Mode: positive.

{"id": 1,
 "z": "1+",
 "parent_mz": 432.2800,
 "peakList": [[89.060, 100, "C4H9O2+ from *CCOCCO"], [133.086, 61, "C6H13O3+ from *CCOCCOCCO"], [177.112, 14, "C8H17O4+ from *CCOCCOCCOCCO"], [415.253, 13, "C18H39O10+ (NH3 lost)"], [207.102, 4], [414.176, 3], [368.953, 3], [306.698, 3], [94.052, 3], [304.050, 3], [254.158, 3]]}
Annotation: Likely Nonaethylene glycol, OCCOCCOCCOCCOCCOCCOCCOCCOCCO (C18H38O10, [M+NH4]+). Likely class: Organooxygen compounds. Confidence 0.87. It comes off at 3.0 min.
Possible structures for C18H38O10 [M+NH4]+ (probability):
- Nonaethylene glycol, OCCOCCOCCOCCOCCOCCOCCOCCOCCO 87%
- other 13%

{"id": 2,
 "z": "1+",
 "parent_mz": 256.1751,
 "peakList": [[89.060, 100, "C4H9O2+"], [133.086, 73, "C6H13O3+"], [239.149, 48, "C10H23O6+ (NH3 lost)"], [222.096, 5]]}
Annotation: Likely pentaethylene glycol, OCCOCCOCCOCCOCCO or a close isomer (C10H22O6, [M+NH4]+). Confidence 0.74. It comes off at 3.0 min.
Possible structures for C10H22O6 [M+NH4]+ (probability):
- pentaethylene glycol, OCCOCCOCCOCCOCCO 45%
- other 55%

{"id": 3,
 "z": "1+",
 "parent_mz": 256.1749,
 "peakList": [[89.060, 100, "C4H9O2+"], [133.086, 54, "C6H13O3+"], [239.149, 48, "C10H23O6+ (NH3 lost)"], [177.112, 6, "C8H17O4+ (C2H9NO2 lost)"], [91.925, 5], [228.901, 4], [91.930, 4], [151.097, 3], [119.074, 3], [71.039, 3], [63.973, 2]]}
Annotation: Likely pentaethylene glycol, OCCOCCOCCOCCOCCO or a close isomer (C10H22O6, [M+NH4]+). Likely class: Organooxygen compounds. Confidence 0.74. It comes off at 2.7 min.
Possible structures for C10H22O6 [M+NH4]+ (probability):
- pentaethylene glycol, OCCOCCOCCOCCOCCO 45%
- other 55%

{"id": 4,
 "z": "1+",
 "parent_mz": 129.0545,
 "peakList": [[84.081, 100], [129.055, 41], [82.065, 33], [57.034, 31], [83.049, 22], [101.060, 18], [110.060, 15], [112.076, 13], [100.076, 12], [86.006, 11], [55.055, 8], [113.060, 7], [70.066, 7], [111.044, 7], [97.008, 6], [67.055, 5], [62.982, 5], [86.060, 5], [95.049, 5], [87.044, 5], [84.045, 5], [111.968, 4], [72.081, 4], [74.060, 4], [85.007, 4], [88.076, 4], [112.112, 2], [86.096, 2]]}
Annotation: Losses from the precursor: CO to 101.060, CH2O2 to 83.049. Fragments with one fitting formula: 111.044 C6H7O2+, 101.060 C5H9O2+, 83.049 C5H7O+, 67.055 C5H7+, 57.034 C3H5O+, 55.055 C4H7+. Formula: undetermined. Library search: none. It comes off at 2.6 min.

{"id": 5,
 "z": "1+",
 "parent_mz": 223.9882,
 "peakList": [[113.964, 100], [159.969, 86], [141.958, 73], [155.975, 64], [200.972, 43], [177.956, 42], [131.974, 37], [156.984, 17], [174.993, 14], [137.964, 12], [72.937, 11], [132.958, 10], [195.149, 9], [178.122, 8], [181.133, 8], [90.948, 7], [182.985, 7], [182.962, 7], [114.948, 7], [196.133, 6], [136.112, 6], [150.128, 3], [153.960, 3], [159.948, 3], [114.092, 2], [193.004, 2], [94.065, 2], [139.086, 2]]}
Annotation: Likely inorganic or metal-containing ion. Confidence 0.80. It comes off at 2.5 min.

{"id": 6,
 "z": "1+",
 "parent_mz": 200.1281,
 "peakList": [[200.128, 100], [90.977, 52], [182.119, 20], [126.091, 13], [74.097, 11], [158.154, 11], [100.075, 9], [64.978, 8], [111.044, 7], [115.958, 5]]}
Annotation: Best ion formula, uncertain: C10H18NO3+. It comes off at 2.7 min.

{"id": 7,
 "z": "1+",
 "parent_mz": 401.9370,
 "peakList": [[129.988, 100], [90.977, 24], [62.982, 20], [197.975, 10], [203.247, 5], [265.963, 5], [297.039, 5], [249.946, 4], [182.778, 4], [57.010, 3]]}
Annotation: Likely inorganic or metal-containing ion. Confidence 0.80. It comes off at 2.9 min.

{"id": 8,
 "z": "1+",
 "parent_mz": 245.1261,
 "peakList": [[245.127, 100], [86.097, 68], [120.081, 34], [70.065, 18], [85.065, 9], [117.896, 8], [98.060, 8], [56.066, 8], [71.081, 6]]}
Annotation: Fragments with one fitting formula: 120.081 C8H10N+, 98.060 C5H8NO+, 86.097 C5H12N+, 85.065 C5H9O+, 70.065 C4H8N+. Formula: undetermined. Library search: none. It comes off at 2.4 min.

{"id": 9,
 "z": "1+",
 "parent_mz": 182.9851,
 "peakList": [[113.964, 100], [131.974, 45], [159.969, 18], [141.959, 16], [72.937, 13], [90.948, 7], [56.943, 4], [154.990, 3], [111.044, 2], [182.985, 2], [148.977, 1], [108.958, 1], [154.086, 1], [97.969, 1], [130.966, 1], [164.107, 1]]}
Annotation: Likely inorganic or metal-containing ion. Confidence 0.80. It comes off at 2.5 min.

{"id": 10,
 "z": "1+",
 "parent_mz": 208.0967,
 "peakList": [[112.076, 100, "C6H10NO+ (C5H4O2 lost)"], [184.969, 77], [208.097, 47, "precursor"], [140.071, 42, "C7H10NO2+ (C4H4O lost)"], [84.960, 42], [84.081, 29, "C5H10N+"], [174.986, 23], [165.114, 16], [121.065, 15, "C8H9O+ (C3H5NO2 lost)"], [143.997, 14], [190.087, 11, "C11H12NO2+ (H2O lost)"], [162.092, 10, "C10H12NO+ (CH2O2 lost)"], [190.108, 9], [149.060, 9, "C9H9O2+ (C2H5NO lost)"], [70.065, 6, "C4H8N+"], [102.970, 5], [166.098, 5], [115.964, 5], [180.102, 4, "C10H14NO2+ (CO lost)"], [150.091, 4], [58.066, 4], [181.097, 3], [164.107, 3], [81.034, 3], [135.970, 3], [100.076, 3], [164.073, 3], [185.969, 3]]}
Annotation: [M+H]+ of C11H13NO3; best candidate, uncertain: 1-[2-(furan-2-yl)-2-oxoethyl]piperidin-2-one, O=C(CN1CCCCC1=O)c1ccco1. Confidence 0.53. It comes off at 2.5 min.
Possible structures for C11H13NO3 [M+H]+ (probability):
- 1-[2-(furan-2-yl)-2-oxoethyl]piperidin-2-one, O=C(CN1CCCCC1=O)c1ccco1 53%
- other 47%

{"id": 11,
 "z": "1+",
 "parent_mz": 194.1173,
 "peakList": [[194.117, 100, "precursor"], [135.044, 50, "C8H7O2+ (C3H9N lost)"], [58.066, 18, "C3H8N+"], [89.060, 15], [98.060, 7, "C5H8NO+ (C6H8O lost)"], [69.033, 3, "C4H5O+"], [180.915, 3], [122.131, 3]]}
Annotation: Best ion formula, uncertain: C11H16NO2+. Confidence 0.66. It comes off at 3.0 min.
Possible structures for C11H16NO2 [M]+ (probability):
- (3-carboxyphenyl)methyl-trimethylazanium, C[N+](C)(C)Cc1cccc(C(=O)O)c1 28%
- (4-carboxyphenyl)methyl-trimethylazanium, C[N+](C)(C)Cc1ccc(C(=O)O)cc1 5%
- other 67%

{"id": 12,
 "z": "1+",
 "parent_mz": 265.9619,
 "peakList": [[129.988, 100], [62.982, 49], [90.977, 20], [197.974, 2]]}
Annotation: Likely inorganic or metal-containing ion. Confidence 0.80. It comes off at 2.7 min.

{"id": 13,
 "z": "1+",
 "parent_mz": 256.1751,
 "peakList": [[89.060, 100, "C4H9O2+"], [133.086, 66, "C6H13O3+"], [239.149, 52, "C10H23O6+ (NH3 lost)"], [177.112, 9, "C8H17O4+ (C2H9NO2 lost)"], [228.124, 5], [71.086, 3], [195.122, 3], [238.108, 3], [69.070, 2], [151.097, 2], [95.085, 2], [81.070, 2], [240.150, 2], [127.039, 2], [87.044, 1], [93.069, 1], [136.982, 1], [134.089, 1], [80.948, 1], [129.988, 1], [85.065, 1], [221.965, 1], [83.086, 1], [117.930, 1], [85.101, 1]]}
Annotation: Likely pentaethylene glycol, OCCOCCOCCOCCOCCO or a close isomer (C10H22O6, [M+NH4]+). Likely class: Organooxygen compounds. Confidence 0.74. It comes off at 2.5 min.
Possible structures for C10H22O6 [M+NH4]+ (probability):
- pentaethylene glycol, OCCOCCOCCOCCOCCO 45%
- other 55%

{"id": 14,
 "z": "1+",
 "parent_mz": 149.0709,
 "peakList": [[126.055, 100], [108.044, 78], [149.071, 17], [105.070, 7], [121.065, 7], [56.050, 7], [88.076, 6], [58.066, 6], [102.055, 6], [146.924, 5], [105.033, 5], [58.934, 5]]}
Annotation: Ion formula C8H9N2O+; adduct and structure open. It comes off at 2.7 min.

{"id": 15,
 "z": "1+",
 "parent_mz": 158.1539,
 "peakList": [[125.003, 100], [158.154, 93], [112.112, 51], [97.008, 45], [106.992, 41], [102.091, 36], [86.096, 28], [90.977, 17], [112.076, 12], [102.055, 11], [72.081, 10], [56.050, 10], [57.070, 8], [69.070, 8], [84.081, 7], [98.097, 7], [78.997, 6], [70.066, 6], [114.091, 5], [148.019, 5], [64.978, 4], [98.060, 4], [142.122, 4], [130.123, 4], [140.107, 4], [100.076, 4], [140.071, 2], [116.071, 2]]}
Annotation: Best ion formula, uncertain: C9H20NO+. It comes off at 2.6 min.

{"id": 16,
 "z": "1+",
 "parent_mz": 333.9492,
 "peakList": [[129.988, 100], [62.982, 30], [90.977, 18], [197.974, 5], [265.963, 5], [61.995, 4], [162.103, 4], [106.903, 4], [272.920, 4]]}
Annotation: Likely inorganic or metal-containing ion. Confidence 0.80. It comes off at 2.9 min.

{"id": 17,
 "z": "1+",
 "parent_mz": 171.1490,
 "peakList": [[100.112, 100, "C6H14N+ (C3H5NO lost)"], [171.149, 55, "precursor"], [62.982, 39], [112.112, 29, "C7H14N+ (C2H5NO lost)"], [154.123, 14, "C9H16NO+ (NH3 lost)"], [89.071, 14, "C3H9N2O+ (C6H10 lost)"], [72.045, 13, "C3H6NO+ (C6H13N lost)"], [86.097, 12, "C5H12N+ (C4H7NO lost)"], [128.107, 7, "C7H14NO+ (C2H5N lost)"], [129.988, 7], [72.081, 5, "C4H10N+ (C5H9NO lost)"], [84.081, 5, "C5H10N+ (C4H9NO lost)"], [98.096, 4, "C6H12N+ (C3H7NO lost)"], [154.087, 4], [95.049, 3], [112.076, 3]]}
Annotation: Ion C9H19N2O+, likely [M+H]+ of C9H18N2O; structure open. Confidence 0.77. It comes off at 2.8 min.

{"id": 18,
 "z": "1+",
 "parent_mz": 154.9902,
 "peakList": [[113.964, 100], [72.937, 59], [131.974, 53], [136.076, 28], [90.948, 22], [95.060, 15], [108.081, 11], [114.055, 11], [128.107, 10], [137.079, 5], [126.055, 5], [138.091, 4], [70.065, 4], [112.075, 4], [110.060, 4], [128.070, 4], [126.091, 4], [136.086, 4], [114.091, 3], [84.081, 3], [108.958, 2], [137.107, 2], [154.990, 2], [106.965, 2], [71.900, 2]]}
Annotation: Probably not a sample metabolite as such: iron adduct ion, FeC4H7N2O+. Confidence 0.95. It comes off at 2.6 min.

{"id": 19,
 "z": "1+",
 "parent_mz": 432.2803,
 "peakList": [[89.060, 100, "C4H9O2+ from *CCOCCO"], [133.086, 65, "C6H13O3+ from *CCOCCOCCO"], [177.113, 14, "C8H17O4+ from *CCOCCOCCOCCO"], [415.255, 12, "C18H39O10+ (NH3 lost)"], [87.044, 3], [90.063, 2], [221.138, 2], [107.070, 2], [134.090, 2], [131.070, 2], [369.702, 1], [166.871, 1], [67.037, 1]]}
Annotation: Likely Nonaethylene glycol, OCCOCCOCCOCCOCCOCCOCCOCCOCCO (C18H38O10, [M+NH4]+). Likely class: Organooxygen compounds. Confidence 0.88. It comes off at 2.4 min.
Possible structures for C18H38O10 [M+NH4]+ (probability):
- Nonaethylene glycol, OCCOCCOCCOCCOCCOCCOCCOCCOCCO 88%
- other 12%

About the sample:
Mass spectrometer: Q Exactive
Study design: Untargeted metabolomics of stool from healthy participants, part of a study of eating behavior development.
Method: C18 RP-UHPLC, Q Exactive, positive mode
Run type: blank
Title: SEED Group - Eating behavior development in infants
